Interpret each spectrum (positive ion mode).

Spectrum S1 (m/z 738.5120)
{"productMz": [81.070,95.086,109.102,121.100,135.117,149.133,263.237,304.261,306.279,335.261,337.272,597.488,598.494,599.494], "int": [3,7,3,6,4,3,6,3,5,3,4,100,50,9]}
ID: Fragments with one fitting formula: 95.086 C7H11+. Ranked ion formulas (unconfirmed): C41H72NO10+, score 0.13. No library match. Retention time: 9.7 min.

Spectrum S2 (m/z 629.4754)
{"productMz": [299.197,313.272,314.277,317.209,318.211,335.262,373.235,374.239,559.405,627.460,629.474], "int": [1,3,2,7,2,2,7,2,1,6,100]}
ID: Best ion formula, uncertain: C37H66NaO6+. Retention time: 10.1 min.
Peak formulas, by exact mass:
- 299.197 C18H28NaO2+
- 313.272 C19H37O3+
- 317.209 C18H30NaO3+
- 373.235 C21H34NaO4+
- 629.474 C37H66NaO6+ precursor

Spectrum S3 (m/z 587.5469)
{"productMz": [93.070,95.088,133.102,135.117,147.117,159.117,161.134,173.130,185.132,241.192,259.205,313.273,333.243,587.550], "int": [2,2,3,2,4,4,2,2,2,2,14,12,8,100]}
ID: Tentatively N-[2-(hexadecanoylamino)ethyl]octadecanamide, CCCCCCCCCCCCCCCCCC(=O)NCCNC(=O)CCCCCCCCCCCCCCC or a related isomer (C36H72N2O2, [M+Na]+). Another ion of the same compound would help confirm this. Retention time: 10.2 min.
Peak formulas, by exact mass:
- 93.070 C7H9+
- 133.102 C10H13+
- 135.117 C10H15+
- 147.117 C11H15+
- 159.117 C12H15+
- 185.132 C14H17+
- 259.205 C18H27O+
- 587.550 C36H72N2NaO2+ precursor

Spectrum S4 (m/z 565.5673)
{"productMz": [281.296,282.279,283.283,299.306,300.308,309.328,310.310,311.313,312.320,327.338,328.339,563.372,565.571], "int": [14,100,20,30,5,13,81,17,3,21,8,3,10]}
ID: [M+H]+ of C36H72N2O2; probably N-[2-(hexadecanoylamino)ethyl]octadecanamide, CCCCCCCCCCCCCCCCCC(=O)NCCNC(=O)CCCCCCCCCCCCCCC or a near isomer. Retention time: 10.2 min.
Peak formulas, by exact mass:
- 281.296 C18H37N2+
- 282.279 C18H36NO+
- 299.306 C18H39N2O+
- 310.310 C20H40NO+
- 327.338 C20H43N2O+
- 565.571 C36H73N2O2+ precursor
Possible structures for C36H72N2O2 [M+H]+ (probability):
- 0.73 N-[2-(hexadecanoylamino)ethyl]octadecanamide, CCCCCCCCCCCCCCCCCC(=O)NCCNC(=O)CCCCCCCCCCCCCCC
- 0.27 something else

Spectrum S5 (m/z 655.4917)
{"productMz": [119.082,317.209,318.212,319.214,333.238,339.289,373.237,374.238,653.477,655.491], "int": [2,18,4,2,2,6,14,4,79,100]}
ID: Best ion formula, uncertain: C39H68NaO6+. A better scan would help confirm this. Retention time: 10.2 min.

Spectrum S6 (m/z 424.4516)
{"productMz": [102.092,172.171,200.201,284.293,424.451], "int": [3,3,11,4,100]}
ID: Tentatively N-hexadecyldodecanamide, CCCCCCCCCCCCCCCCNC(=O)CCCCCCCCCCC or a related isomer (C28H57NO, [M+H]+). Retention time: 11.1 min.
Peak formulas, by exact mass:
- 102.092 C5H12NO+
- 200.201 C12H26NO+
- 424.451 C28H58NO+ precursor
Possible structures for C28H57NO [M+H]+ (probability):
- 0.38 N-hexadecyldodecanamide, CCCCCCCCCCCCCCCCNC(=O)CCCCCCCCCCC
- 0.20 N-octadecyldecanamide, CCCCCCCCCCCCCCCCCCNC(=O)CCCCCCCCC
- 0.13 N-decyloctadecanamide, CCCCCCCCCCCCCCCCCC(=O)NCCCCCCCCCC
- 0.06 N-decyl-16-methylheptadecanamide, CCCCCCCCCCNC(=O)CCCCCCCCCCCCCCC(C)C
- 0.04 N-dodecylhexadecanamide, CCCCCCCCCCCCCCCC(=O)NCCCCCCCCCCCC
- 0.19 something else

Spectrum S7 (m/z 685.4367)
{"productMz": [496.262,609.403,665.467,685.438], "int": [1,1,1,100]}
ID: Best ion formula, uncertain: C42H63NaO4P+. Another ion of the same compound would help confirm this. Retention time: 11.5 min.

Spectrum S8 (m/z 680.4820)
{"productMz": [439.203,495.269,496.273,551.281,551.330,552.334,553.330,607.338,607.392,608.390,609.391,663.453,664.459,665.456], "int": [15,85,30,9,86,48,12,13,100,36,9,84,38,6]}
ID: Likely Tris(2,4-di-tert-butylphenyl)phosphate, CC(C)(C)c1ccc(OP(=O)(Oc2ccc(C(C)(C)C)cc2C(C)(C)C)Oc2ccc(C(C)(C)C)cc2C(C)(C)C)c(C(C)(C)C)c1 (C42H63O4P, [M+NH4]+). Retention time: 11.5 min.
Peak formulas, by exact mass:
- 439.203 C26H32O4P+
- 551.330 C34H48O4P+
- 552.334 C34H49O4P+•
- 553.330 C33H48NO4P+•
- 607.392 C38H56O4P+
- 663.453 C42H64O4P+
Possible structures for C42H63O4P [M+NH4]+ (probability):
- 0.80 Tris(2,4-di-tert-butylphenyl)phosphate, CC(C)(C)c1ccc(OP(=O)(Oc2ccc(C(C)(C)C)cc2C(C)(C)C)Oc2ccc(C(C)(C)C)cc2C(C)(C)C)c(C(C)(C)C)c1
- 0.20 something else

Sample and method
Source given for the study: food metagenome
MS platform: maXis
Preparation in this study: Foods extracted in ethanol; C18 reversed-phase UHPLC on a Bruker maXis Impact, positive polarity LC-MS/MS.
This injection: dose: 10x dilution; method: C18 RP-UHPLC, positive mode, maXis Impact; material: food; extract: ethanol
Study: FOOD Project - Plate 1
Keywords: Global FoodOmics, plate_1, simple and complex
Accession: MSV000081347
